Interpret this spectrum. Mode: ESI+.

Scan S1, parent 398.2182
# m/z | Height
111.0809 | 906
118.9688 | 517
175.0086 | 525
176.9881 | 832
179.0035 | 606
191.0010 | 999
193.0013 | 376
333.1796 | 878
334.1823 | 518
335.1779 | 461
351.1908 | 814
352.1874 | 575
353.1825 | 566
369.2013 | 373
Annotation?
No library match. No formula scored well. tR 8.4 min.

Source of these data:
Instrument: Q Exactive
Study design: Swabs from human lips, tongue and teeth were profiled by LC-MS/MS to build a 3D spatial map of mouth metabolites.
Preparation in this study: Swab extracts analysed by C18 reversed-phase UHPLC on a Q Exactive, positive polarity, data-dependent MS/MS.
Run type: standard
Method: C18 RP-UHPLC, Q Exactive, positive mode
Data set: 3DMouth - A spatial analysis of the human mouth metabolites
